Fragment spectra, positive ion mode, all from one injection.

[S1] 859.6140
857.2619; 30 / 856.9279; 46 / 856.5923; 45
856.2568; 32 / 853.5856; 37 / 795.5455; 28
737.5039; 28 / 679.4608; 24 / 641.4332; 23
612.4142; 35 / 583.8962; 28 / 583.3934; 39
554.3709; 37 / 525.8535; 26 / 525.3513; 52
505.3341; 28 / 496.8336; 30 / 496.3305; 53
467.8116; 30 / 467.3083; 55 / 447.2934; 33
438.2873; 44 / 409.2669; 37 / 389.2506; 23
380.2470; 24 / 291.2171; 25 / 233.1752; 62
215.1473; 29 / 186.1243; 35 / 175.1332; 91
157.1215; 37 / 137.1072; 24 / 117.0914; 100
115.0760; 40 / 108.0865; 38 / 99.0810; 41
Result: Small ions: 137.1072 C8H13N2+, 117.0914 C6H13O2+, 115.0760 C6H11O2+, 99.0810 C6H11O+. RT 466 s.

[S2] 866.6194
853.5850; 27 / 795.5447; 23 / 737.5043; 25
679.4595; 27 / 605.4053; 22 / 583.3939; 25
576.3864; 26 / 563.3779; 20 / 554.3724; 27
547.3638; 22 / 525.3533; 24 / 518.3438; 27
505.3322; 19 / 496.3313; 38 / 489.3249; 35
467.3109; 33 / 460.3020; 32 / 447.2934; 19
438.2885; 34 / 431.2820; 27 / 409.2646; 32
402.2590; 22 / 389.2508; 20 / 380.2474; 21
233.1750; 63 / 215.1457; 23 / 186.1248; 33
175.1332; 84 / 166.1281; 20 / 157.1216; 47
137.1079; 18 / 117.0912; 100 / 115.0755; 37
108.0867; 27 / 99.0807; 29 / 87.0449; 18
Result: Small ions: 137.1079 C8H13N2+, 87.0449 C4H7O2+. RT 469 s.

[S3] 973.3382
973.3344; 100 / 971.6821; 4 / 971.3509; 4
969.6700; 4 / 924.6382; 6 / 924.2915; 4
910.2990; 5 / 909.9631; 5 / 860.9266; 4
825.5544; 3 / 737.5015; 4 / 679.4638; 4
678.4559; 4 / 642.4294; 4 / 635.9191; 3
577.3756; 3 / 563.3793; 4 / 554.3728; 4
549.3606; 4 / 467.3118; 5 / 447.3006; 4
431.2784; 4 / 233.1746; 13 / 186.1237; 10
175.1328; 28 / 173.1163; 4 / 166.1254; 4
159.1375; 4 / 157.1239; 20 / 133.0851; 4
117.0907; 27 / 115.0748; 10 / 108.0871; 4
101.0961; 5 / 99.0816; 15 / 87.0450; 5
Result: Small ions: 99.0816 C6H11O+, 87.0450 C4H7O2+. RT 470 s.

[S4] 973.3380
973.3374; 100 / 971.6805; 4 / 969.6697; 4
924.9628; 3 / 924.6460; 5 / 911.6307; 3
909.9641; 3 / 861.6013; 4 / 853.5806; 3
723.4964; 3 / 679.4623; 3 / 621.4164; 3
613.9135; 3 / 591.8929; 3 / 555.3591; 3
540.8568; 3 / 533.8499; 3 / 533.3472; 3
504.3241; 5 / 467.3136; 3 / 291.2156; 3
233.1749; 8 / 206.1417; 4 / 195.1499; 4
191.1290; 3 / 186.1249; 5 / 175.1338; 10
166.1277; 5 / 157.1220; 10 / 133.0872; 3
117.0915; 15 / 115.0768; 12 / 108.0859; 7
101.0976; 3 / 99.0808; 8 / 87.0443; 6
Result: Small ions: 117.0915 C6H13O2+, 99.0808 C6H11O+, 87.0443 C4H7O2+. RT 471 s.

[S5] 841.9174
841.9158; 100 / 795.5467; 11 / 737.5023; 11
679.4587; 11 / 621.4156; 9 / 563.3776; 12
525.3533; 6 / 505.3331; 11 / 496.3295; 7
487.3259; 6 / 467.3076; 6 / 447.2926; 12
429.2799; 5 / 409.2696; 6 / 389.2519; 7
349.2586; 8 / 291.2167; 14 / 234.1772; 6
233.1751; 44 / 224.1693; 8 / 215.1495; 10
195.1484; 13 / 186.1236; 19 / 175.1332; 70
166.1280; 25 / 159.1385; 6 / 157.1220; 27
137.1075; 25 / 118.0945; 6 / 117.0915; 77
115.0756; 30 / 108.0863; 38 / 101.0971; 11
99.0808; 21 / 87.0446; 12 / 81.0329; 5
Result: Small ions: 159.1385 C9H19O2+, 137.1075 C8H13N2+, 117.0915 C6H13O2+, 101.0971 C6H13O+, 99.0808 C6H11O+, 87.0446 C4H7O2+. RT 471 s.

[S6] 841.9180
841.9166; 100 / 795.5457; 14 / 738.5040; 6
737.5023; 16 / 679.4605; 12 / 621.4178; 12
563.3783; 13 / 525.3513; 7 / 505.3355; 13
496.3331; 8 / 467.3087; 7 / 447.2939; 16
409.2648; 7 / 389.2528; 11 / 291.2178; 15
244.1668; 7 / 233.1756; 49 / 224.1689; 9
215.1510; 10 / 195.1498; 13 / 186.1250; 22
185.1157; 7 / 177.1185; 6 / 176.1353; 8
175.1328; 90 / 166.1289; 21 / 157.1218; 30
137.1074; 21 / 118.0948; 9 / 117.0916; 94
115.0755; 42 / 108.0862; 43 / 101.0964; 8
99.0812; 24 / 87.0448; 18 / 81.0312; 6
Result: Small ions: 137.1074 C8H13N2+, 117.0916 C6H13O2+, 101.0964 C6H13O+, 99.0812 C6H11O+, 87.0448 C4H7O2+. RT 469 s.

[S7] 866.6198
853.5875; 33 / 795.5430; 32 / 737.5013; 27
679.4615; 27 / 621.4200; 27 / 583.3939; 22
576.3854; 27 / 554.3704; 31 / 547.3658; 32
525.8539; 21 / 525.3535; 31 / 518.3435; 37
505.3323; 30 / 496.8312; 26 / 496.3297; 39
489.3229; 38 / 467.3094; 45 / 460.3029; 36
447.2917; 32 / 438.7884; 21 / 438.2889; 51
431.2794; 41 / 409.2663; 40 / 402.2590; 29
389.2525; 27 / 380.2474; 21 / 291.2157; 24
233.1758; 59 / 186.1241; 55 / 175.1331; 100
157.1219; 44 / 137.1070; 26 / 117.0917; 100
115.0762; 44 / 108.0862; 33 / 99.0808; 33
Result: Small ions: 137.1070 C8H13N2+, 117.0917 C6H13O2+, 115.0762 C6H11O2+, 99.0808 C6H11O+. RT 468 s.

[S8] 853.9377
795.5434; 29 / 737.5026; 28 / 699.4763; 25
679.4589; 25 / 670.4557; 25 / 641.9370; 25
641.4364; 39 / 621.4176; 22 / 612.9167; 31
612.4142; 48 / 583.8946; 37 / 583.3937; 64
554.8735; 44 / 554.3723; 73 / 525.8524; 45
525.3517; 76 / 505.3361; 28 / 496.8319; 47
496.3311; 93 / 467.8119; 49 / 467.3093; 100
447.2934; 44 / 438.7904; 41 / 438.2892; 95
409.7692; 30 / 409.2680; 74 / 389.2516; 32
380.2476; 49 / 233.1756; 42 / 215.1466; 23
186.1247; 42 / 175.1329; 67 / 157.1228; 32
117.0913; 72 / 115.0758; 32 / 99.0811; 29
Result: Small ions: 115.0758 C6H11O2+, 99.0811 C6H11O+. RT 465 s.

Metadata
Mass spectrometer: impact HD
Run type: blank
Project: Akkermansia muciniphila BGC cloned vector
Keywords: Gut microbiome, Akkermansia muciniphila
Accession: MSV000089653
